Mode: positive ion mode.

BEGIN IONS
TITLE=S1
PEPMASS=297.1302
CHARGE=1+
73.0287 1 C3H5O2+
84.9600 1
87.0442 8 C4H7O2+
89.0599 2 C4H9O2+
95.0496 1 C6H7O+
99.0441 1 C5H7O2+
103.0388 1 C4H7O3+
133.0860 1 C6H13O3+
166.0865 1
191.0703 6 C11H11O3+
192.0392 7
195.1229 2 C8H19O5+
226.1079 3
232.9279 5
235.0959 2
239.0885 1 C10H16NaO5+ (C3H6O lost)
250.9384 3
253.1640 1
265.0675 2
279.1203 4 C13H20NaO5+ (H2O lost)
279.1566 3
297.1305 100 precursor
END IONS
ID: Likely formula C13H22O6 ([M+Na]+, ion C13H22NaO6+). This scan alone may not settle the call. Retention time: 1.7 min.

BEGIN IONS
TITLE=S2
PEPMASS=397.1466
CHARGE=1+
167.0704 91 C9H11O3+
185.0420 5 C6H10NaO5+
223.0951 3
234.0865 14 C11H15NaO4+•
235.0942 14 C11H16NaO4+
313.1080 3
345.1345 8
397.1463 100 precursor
END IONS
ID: Tentatively Dihydrosyringin, COc1cc(CCCO)cc(OC)c1OC1OC(CO)C(O)C(O)C1O or a related isomer (C17H26O9, [M+Na]+). Retention time: 1.7 min.
Chance of each structure for C17H26O9 [M+Na]+: Dihydrosyringin, COc1cc(CCCO)cc(OC)c1OC1OC(CO)C(O)C(O)C1O 0.41 | other 0.59

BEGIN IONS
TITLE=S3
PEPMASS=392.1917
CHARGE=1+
57.0704 6 C4H9+
71.0859 8 C5H11+
85.0287 4 C4H5O2+
107.0494 9 C7H7O+
135.0803 4 C9H11O+
137.0599 6 C8H9O2+
149.0236 49 C8H5O3+
150.0268 6
163.0755 34 C10H11O2+
164.0795 4
167.0344 5 C8H7O4+
167.0705 60 C9H11O3+
168.0741 7
195.1017 34 C11H15O3+
196.1054 4
213.1124 100 C11H17O4+
214.1159 10
END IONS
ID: Tentatively Dihydrosyringin, COc1cc(CCCO)cc(OC)c1OC1OC(CO)C(O)C(O)C1O or a related isomer (C17H26O9, [M+NH4]+). Class: Organooxygen compounds. Retention time: 1.7 min.
Chance of each structure for C17H26O9 [M+NH4]+: Dihydrosyringin, COc1cc(CCCO)cc(OC)c1OC1OC(CO)C(O)C(O)C1O 0.62 | other 0.38

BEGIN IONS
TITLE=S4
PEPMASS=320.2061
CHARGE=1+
95.0494 26 C6H7O+
97.0649 14 C6H9O+
99.0441 35 C5H7O2+
109.0649 20 C7H9O+
111.0807 25 C7H11O+
123.0806 22 C8H11O+
127.0756 16 C7H11O2+
141.0914 21 C8H13O2+
165.0910 16 C10H13O2+
167.0339 28 C8H7O4+
167.1071 30 C10H15O2+
179.1080 13
191.1072 16 C12H15O2+
194.0582 15
209.0810 10
209.1174 69 C12H17O3+
221.1174 21 C13H17O3+ (C2H13NO3 lost)
231.1385 19 C15H19O2+ (H11NO4 lost)
239.1274 40 C13H19O4+ (C2H11NO2 lost)
249.1490 61 C15H21O3+ (H9NO3 lost)
257.1386 25 C13H21O5+ (C2H9NO lost)
267.1592 100 C15H23O4+ (2 H2O + NH3 lost)
END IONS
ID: Likely formula C15H26O6 ([M+NH4]+, ion C15H30NO6+). This scan alone may not settle the call. Retention time: 1.7 min.

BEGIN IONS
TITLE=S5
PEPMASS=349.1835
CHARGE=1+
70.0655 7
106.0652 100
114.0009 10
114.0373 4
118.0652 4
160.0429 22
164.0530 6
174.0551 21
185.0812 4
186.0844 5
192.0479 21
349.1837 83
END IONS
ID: The ion is C14H30NaO8+. Another ion of the same compound would help confirm this. Some main peaks are unassigned, so the spectrum may be mixed. Retention time: 1.7 min.

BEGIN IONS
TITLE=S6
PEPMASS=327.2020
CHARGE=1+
87.0441 3
89.0598 100 C4H9O2+
90.0631 4
99.0442 7 C5H7O2+
133.0860 54 C6H13O3+
134.0894 3
177.1123 10 C8H17O4+
229.0679 4
END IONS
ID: Tentatively heptaethylene glycol, OCCOCCOCCOCCOCCOCCOCCO (C14H30O8, [M+H]+). Retention time: 1.7 min.
Chance of each structure for C14H30O8 [M+H]+: heptaethylene glycol, OCCOCCOCCOCCOCCOCCOCCO 0.57 | other 0.43

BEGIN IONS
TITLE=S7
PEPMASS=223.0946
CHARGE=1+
73.0287 7 C3H5O2+
81.0701 3 C6H9+
87.0442 12 C4H7O2+
89.0599 4 C4H9O2+
95.0493 4 C6H7O+
95.0856 3 C7H11+
99.0442 3 C5H7O2+
113.9638 4
123.0806 15 C8H11O+
136.1122 21
141.0911 5 C8H13O2+ (C2H3NaO2 lost)
141.9586 3
151.0756 19 C9H11O2+ (CH5NaO2 lost)
155.9748 4
159.9694 4
165.0911 5 C10H13O2+ (H3NaO2 lost)
169.0860 7 C9H13O3+ (CH3NaO lost)
187.0967 10 C9H15O4+ (CHNa lost)
200.9725 5
205.0849 4
205.1231 3
223.0945 100 precursor
END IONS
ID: Likely formula C10H16O4 ([M+Na]+, ion C10H16NaO4+). This scan alone may not settle the call. Retention time: 1.7 min.

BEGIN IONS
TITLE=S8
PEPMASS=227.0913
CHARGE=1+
95.0493 32 C6H7O+
99.0442 28 C5H7O2+
107.0856 28 C8H11+
109.0650 36 C7H9O+
109.1014 39 C8H13+
121.1013 33 C9H13+
123.0806 26 C8H11O+
125.0598 97 C7H9O2+
139.0756 23 C8H11O2+ (C3H4O3 lost)
145.1013 24
147.0807 28 C10H11O+ (CH4O4 lost)
149.0963 42 C10H13O+ (CH2O4 lost)
151.0755 25 C9H11O2+ (C2H4O3 lost)
163.1120 45
167.0704 100 C9H11O3+ (C2H4O2 lost)
167.1068 50
178.0627 47 C10H10O3+•
181.0862 25 C10H13O3+ (CH2O2 lost)
191.1068 58
209.0812 47 C11H13O4+ (H2O lost)
209.1173 37
227.0907 58 precursor
END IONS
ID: Ion formula probably C11H15O5+. Retention time: 1.7 min.

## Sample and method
Species: Homo sapiens
Mass spectrometer: Q Exactive
Method: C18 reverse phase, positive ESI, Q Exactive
Time: day 9
Material: oral cavity swab
Extract: ethanol-water (9:1)
Accession: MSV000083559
